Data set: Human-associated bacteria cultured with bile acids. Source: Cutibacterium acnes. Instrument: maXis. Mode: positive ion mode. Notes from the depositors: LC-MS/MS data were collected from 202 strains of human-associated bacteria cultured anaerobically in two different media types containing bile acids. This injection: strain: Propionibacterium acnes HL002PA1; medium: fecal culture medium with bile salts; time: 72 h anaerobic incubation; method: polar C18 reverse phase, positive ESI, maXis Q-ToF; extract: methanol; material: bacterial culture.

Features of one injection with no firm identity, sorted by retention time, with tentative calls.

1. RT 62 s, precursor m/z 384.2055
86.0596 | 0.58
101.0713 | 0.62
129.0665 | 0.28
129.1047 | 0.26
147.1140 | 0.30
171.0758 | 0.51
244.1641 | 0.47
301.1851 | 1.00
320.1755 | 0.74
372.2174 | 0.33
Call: Small ions: 171.0758 C7H11N2O3+, 101.0713 C4H9N2O+, 86.0596 C4H8NO+.

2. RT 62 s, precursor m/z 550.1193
112.0507 | 1.00 C4H6N3O+
113.0539 | 0.19
127.0518 | 0.10 C3H12O3P+
130.1004 | 0.12
152.0571 | 0.10 C5H6N5O+
184.0762 | 0.09 C12H10NO+
195.0740 | 0.12
286.1389 | 0.10 C12H20N3O5+
377.1068 | 0.10
548.2608 | 0.14
Call: Best ion formula, uncertain: C18H25N5O13P+.
Chance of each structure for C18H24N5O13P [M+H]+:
  0.32 Nc1ccn(C2OC(CO)C(OP(=O)(O)OCC3OC(n4ccc(=O)[nH]c4=O)C(O)C3O)C2O)c(=O)n1
  0.11 Nc1ccn(C2OC(COP(=O)(O)OC3C(CO)OC(n4ccc(=O)[nH]c4=O)C3O)C(O)C2O)c(=O)n1
  0.03 Nc1ccn(C2OC(CO)C(OP(=O)(O)C(O)C3OC(n4ccc(=O)[nH]c4=O)C(O)C3O)C2O)c(=O)n1
  0.03 Nc1ccn(C2OC(COP(=O)(O)OC3C(O)C(CO)OC3n3ccc(=O)[nH]c3=O)C(O)C2O)c(=O)n1
  0.51 none of these

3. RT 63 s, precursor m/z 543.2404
86.0603 | 0.13 C4H8NO+
129.1056 | 0.14
155.0863 | 0.15 C12H11+
171.0775 | 0.28
187.1080 | 0.91 C8H15N2O3+
244.1299 | 0.50 C10H18N3O4+
357.1768 | 1.00
358.1794 | 0.25
404.1945 | 0.11
415.1880 | 0.15
Call: Likely formula C22H34N6O10 ([M+H]+, ion C22H35N6O10+).

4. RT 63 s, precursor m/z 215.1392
84.0828 | 0.13
84.9621 | 0.10
99.0906 | 0.11
116.0702 | 0.56 C5H10NO2+ loss of C5H9NO
117.0744 | 0.08
125.0706 | 1.00 C6H9N2O+ loss of C4H10O2
126.0759 | 0.09
136.0784 | 0.10
182.0931 | 0.20 C10H14O3+•
195.0768 | 0.10
Call: Likely formula C10H18N2O3 ([M+H]+, ion C10H19N2O3+).

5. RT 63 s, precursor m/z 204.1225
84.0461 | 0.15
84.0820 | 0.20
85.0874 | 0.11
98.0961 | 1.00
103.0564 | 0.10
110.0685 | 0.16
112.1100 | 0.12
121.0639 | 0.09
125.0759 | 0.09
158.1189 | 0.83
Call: Composition C9H18NO4+; not identified further.

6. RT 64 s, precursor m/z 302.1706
84.0808 | 0.16 C5H10N+
86.0606 | 0.47 C4H8NO+
86.0965 | 0.36 C5H12N+
110.0696 | 0.09
114.0533 | 0.13
129.1031 | 0.08 C6H13N2O+ loss of C7H11NO4
143.1179 | 0.17 C7H15N2O+ loss of C6H9NO4
170.0821 | 0.09 C8H12NO3+ loss of C5H12N2O2
189.0876 | 1.00 C7H13N2O4+ loss of C6H11NO
190.0913 | 0.10
Call: Likely formula C13H23N3O5 ([M+H]+, ion C13H24N3O5+). Class: Carboxylic acids and derivatives.

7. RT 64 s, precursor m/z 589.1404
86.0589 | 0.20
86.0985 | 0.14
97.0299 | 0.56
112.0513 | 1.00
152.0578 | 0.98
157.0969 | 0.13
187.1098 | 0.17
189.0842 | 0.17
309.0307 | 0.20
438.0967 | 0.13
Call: Likely formula C19H25N8O12P ([M+H]+, ion C19H26N8O12P+).
Chance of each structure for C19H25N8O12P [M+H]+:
  0.22 Nc1ccn(C2OC(COP(=O)(O)OC3C(CO)OC(n4cnc5c(=O)[nH]c(N)nc54)C3O)C(O)C2O)c(=O)n1
  0.13 Nc1ccn(C2OC(COP(=O)(O)OC3C(O)C(CO)OC3n3cnc4c(=O)[nH]c(N)nc43)C(O)C2O)c(=O)n1
  0.09 Nc1ccn(C2OC(CO)C(OP(=O)(O)OCC3OC(n4cnc5c(=O)[nH]c(N)nc54)C(O)C3O)C2O)c(=O)n1
  0.07 N=C1N=C2C(N=CN2C2OC(CO)C(C(OP(=O)(O)O)C3OC(n4ccc(N)nc4=O)C(O)C3O)C2O)C(=O)N1
  0.49 none of these

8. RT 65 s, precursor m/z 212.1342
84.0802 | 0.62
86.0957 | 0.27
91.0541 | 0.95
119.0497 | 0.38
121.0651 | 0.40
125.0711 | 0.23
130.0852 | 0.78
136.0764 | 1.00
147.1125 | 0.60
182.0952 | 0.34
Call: Unassigned.

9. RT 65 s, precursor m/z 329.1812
84.0429 | 0.19
84.0806 | 0.42 C5H10N+
110.0707 | 0.55 C5H8N3+
112.0863 | 0.22 C5H10N3+
116.0719 | 0.15
127.0855 | 1.00
129.1027 | 0.16 C6H13N2O+
155.0807 | 0.70 C7H11N2O2+ loss of C7H14N2O3
169.1335 | 0.15 C9H17N2O+ loss of C5H8N2O4
197.1319 | 0.16
Call: Likely formula C14H24N4O5 ([M+H]+, ion C14H25N4O5+). Class: Polypeptides. A better scan would help confirm this.
Chance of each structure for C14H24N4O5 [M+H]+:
  0.14 CC(C)C(NC(=O)C1CCCN1C(=O)CN)C(=O)NCC(=O)O (in silico)
  0.86 none of these

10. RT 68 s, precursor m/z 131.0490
77.0384 | 0.12 C6H5+ loss of C3H2O
78.0404 | 0.04
81.0589 | 0.02
82.0467 | 0.02
95.0484 | 0.11
102.0448 | 0.08
103.0542 | 1.00 C8H7+ loss of CO
104.0552 | 0.06
105.0453 | 0.13
129.0430 | 0.02
Call: Composition C9H7O+; not identified further. A better scan would help confirm this.

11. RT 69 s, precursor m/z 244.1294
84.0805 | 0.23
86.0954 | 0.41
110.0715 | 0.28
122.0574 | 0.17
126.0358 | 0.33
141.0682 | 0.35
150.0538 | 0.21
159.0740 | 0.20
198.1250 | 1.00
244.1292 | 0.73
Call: Composition C10H18N3O4+; not identified further. A better scan would help confirm this.

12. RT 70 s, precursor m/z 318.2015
84.0439 | 0.12 C4H6NO+
84.0810 | 0.14 C5H10N+
86.0972 | 1.00 C5H12N+
102.0566 | 0.15
143.1196 | 0.17
148.0593 | 0.21
185.1622 | 0.23
205.1216 | 0.13 C13H17O2+ loss of CH11N3O3
212.0715 | 0.12
261.1222 | 0.45
Call: Likely formula C14H27N3O5 ([M+H]+, ion C14H28N3O5+). A better scan would help confirm this.
Chance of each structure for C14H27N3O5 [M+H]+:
  0.12 Val-Leu-Ser, CC(C)CC(NC(=O)C(N)C(C)C)C(=O)NC(CO)C(=O)O
  0.07 Val-Ile-Ser, CCC(C)C(NC(=O)C(N)C(C)C)C(=O)NC(CO)C(=O)O
  0.07 Leu-Val-Ser, CC(C)CC(N)C(=O)NC(C(=O)NC(CO)C(=O)O)C(C)C
  0.05 Ile-Ser-Val, CCC(C)C(N)C(=O)NC(CO)C(=O)NC(C(=O)O)C(C)C
  0.04 Ser-Ile-Val, CCC(C)C(NC(=O)C(N)CO)C(=O)NC(C(=O)O)C(C)C
  0.65 none of these

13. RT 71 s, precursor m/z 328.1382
84.0805 | 0.15 C5H10N+
110.0715 | 0.22
120.0815 | 1.00 C8H10N+
132.0811 | 0.33 C9H10N+ loss of C6H12O7
144.0828 | 0.13
156.0815 | 0.14 C11H10N+ loss of C4H12O7
166.0875 | 0.37
246.1103 | 0.13
264.1247 | 0.20
292.1198 | 0.38
Call: Likely formula C15H21NO7 ([M+H]+, ion C15H22NO7+). Class: Carboxylic acids and derivatives.

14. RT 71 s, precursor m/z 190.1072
84.0451 | 1.00 C4H6NO+ loss of C4H10O3
84.0799 | 0.24 C5H10N+ loss of C3H6O4
85.0482 | 0.07
102.0535 | 0.17
105.0726 | 0.07
110.0701 | 0.09
120.9474 | 0.07
130.0518 | 0.22
137.0741 | 0.07
187.9283 | 0.07
Call: Composition C8H16NO4+; not identified further. Class: Carboxylic acids and derivatives. A better scan would help confirm this.

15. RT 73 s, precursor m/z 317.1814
84.0449 | 0.11 C4H6NO+
84.0813 | 0.22 C5H10N+
86.0970 | 0.78 C5H12N+
129.1044 | 0.12
135.0327 | 0.15
143.0720 | 0.11 C10H9N+•
143.1181 | 1.00 C7H15N2O+ loss of C6H10N2O4
147.0742 | 0.22
152.0549 | 0.21 C4H10NO5+ loss of C9H15N3
228.0280 | 0.11
Call: Likely formula C13H24N4O5 ([M+H]+, ion C13H25N4O5+). A better scan would help confirm this.
Chance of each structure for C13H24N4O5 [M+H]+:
  0.12 Gly-Leu-Gln, CC(C)CC(NC(=O)CN)C(=O)NC(CCC(N)=O)C(=O)O
  0.09 Gly-Ile-Gln, CCC(C)C(NC(=O)CN)C(=O)NC(CCC(N)=O)C(=O)O
  0.79 none of these

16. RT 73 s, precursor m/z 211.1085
77.0385 | 0.22 C6H5+ loss of C4H10N2O3
84.0803 | 0.14 C5H10N+ loss of C5H5NO3
86.0611 | 0.15
93.0707 | 0.14 C7H9+ loss of C3H6N2O3
98.0593 | 0.24 C5H8NO+ loss of C5H7NO2
103.0534 | 0.39 C8H7+ loss of C2H8N2O3
114.0568 | 0.38
120.0811 | 0.22 C8H10N+ loss of C2H5NO3
121.0644 | 1.00 C8H9O+ loss of C2H6N2O2
211.1085 | 0.45 C10H15N2O3+ precursor
Call: Likely formula C10H14N2O3 ([M+H]+, ion C10H15N2O3+). A better scan would help confirm this.

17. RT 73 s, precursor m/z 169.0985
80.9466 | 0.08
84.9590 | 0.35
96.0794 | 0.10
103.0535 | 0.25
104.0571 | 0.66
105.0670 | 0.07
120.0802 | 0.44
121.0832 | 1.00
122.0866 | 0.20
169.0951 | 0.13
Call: Best ion formula, uncertain: C8H13N2O2+.

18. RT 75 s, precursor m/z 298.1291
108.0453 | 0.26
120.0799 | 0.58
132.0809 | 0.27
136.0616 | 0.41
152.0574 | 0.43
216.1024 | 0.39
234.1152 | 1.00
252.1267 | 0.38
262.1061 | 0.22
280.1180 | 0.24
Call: Best ion formula, uncertain: C14H20NO6+.

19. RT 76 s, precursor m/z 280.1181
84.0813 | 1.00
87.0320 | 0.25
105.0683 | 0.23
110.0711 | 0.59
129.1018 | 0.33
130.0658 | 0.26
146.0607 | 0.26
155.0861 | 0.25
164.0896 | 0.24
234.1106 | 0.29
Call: Best ion formula, uncertain: C14H18NO5+.

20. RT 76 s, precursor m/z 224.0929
105.0704 | 0.20 C8H9+ loss of C3H5NO4
107.0492 | 0.10 C7H7O+ loss of C4H7NO3
110.0719 | 0.25
117.0581 | 0.11 C8H7N+•
120.0809 | 0.15 C8H10N+ loss of C3H4O4
132.0814 | 1.00 C9H10N+ loss of C2H4O4
133.0836 | 0.18
134.0955 | 0.28 C9H12N+ loss of C2H2O4
178.0866 | 0.13 C10H12NO2+ loss of CH2O2
181.1003 | 0.09
Call: Likely formula C11H13NO4 ([M+H]+, ion C11H14NO4+). A better scan would help confirm this.
Chance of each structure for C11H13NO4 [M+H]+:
  0.21 2-(carboxymethylamino)-3-phenylpropanoic acid, O=C(O)CNC(Cc1ccccc1)C(=O)O
  0.79 none of these

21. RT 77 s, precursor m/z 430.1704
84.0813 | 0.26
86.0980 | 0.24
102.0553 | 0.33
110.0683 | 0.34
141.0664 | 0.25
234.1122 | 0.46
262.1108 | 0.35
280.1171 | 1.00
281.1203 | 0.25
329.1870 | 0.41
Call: Composition C19H28NO10+; not identified further. A better scan would help confirm this.

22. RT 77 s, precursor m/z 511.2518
127.0863 | 1.00 C6H11N2O+
155.0805 | 0.48
171.0753 | 0.20 C5H9N5O2+•
187.1079 | 0.33 C8H15N2O3+
226.1198 | 0.13
269.1362 | 0.13 C10H17N6O3+
269.1591 | 0.16 C11H25O7+
325.1021 | 0.12 C14H17N2O7+ loss of C8H18N4O
357.1742 | 0.13 C10H25N6O8+ loss of C12H10
454.2265 | 0.15
Call: Best ion formula, uncertain: C22H35N6O8+. A better scan would help confirm this.
Chance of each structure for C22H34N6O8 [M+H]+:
  0.10 CC(NC(=O)C1CCCN1C(=O)CNC(=O)C1CC(O)CN1C(=O)C1CCCN1C(=O)CN)C(=O)O
  0.90 none of these

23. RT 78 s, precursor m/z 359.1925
82.0686 | 0.12
84.0802 | 0.16 C5H10N+
86.0602 | 0.64 C4H8NO+
86.0972 | 0.25 C5H12N+
127.0873 | 0.12 C6H11N2O+
129.1021 | 0.17 C6H13N2O+
143.1194 | 0.26
169.0993 | 0.08
171.0808 | 0.08 C12H11O+ loss of C3H16N4O5
189.0860 | 1.00 C7H13N2O4+ loss of C8H14N2O2
Call: Best ion formula, uncertain: C15H27N4O6+. A better scan would help confirm this.
Chance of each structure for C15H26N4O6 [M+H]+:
  0.08 CCC(C)C(NC(=O)CNC(=O)CNC(=O)C(C)NC(C)=O)C(=O)O (in silico)
  0.03 COC(=O)C(C)NC(=O)C(C)NC(=O)C(C)NC(=O)C(C)NC(C)=O
  0.89 none of these

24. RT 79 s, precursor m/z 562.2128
85.0293 | 0.13 C4H5O2+
120.0800 | 0.14 C8H10N+
166.0842 | 0.18
234.1120 | 0.50 C13H16NO3+
244.0980 | 0.17 C14H14NO3+
252.1237 | 0.17 C13H18NO4+
262.1135 | 0.12
265.0794 | 0.11
280.1175 | 1.00 C14H18NO5+
281.1199 | 0.57 C21H15N+•
Call: Best ion formula, uncertain: C24H36NO14+. A better scan would help confirm this.

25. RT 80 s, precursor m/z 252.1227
84.0820 | 0.17
105.0663 | 0.09
110.0711 | 0.25
115.0518 | 0.11
120.0826 | 0.11
130.0657 | 0.11 C9H8N+ loss of C4H10O4
132.0813 | 1.00 C9H10N+ loss of C4H8O4
133.0841 | 0.10
150.0870 | 0.07
178.0889 | 0.10
Call: Likely formula C13H17NO4 ([M+H]+, ion C13H18NO4+).

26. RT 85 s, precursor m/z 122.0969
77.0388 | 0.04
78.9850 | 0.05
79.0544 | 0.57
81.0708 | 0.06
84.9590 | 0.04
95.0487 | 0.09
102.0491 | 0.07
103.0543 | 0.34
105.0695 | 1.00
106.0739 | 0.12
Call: Mass differences fit NH3 to 105.0695. Formula candidates: C8H12N+ (39% of fragment height). Assuming C8H12N+: main product ions: 105.0695 C8H9+, 81.0708 C6H9+, 79.0544 C6H7+. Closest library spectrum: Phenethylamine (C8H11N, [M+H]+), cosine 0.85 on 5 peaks; too weak to name it.

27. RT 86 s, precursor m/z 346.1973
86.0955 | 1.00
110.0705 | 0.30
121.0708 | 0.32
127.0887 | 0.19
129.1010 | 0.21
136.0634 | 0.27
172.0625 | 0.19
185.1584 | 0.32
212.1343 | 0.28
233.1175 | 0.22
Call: Best ion formula, uncertain: C15H28N3O6+. A better scan would help confirm this.

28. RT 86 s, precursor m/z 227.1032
84.0446 | 1.00 C4H6NO+ loss of C6H9NO3
86.0977 | 0.10
116.0703 | 0.37 C5H10NO2+ loss of C5H5NO2
130.0891 | 0.16
152.1169 | 0.11
153.1054 | 0.10
169.0973 | 0.12 C8H13N2O2+ loss of C2H2O2
180.1124 | 0.20
181.0979 | 0.62 C9H13N2O2+ loss of CH2O2
198.1263 | 0.09
Call: Likely formula C10H14N2O4 ([M+H]+, ion C10H15N2O4+). Class: Carboxylic acids and derivatives.

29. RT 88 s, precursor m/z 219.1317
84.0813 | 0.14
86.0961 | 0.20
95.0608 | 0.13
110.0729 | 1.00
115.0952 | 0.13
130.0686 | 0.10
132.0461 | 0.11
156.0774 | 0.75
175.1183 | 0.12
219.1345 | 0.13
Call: Small ions: 86.0961 C5H12N+.

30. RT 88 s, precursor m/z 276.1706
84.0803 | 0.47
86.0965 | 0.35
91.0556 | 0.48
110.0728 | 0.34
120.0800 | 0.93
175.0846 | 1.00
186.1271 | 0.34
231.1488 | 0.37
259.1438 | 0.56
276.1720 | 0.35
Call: Likely formula C15H21N3O2 ([M+H]+, ion C15H22N3O2+).
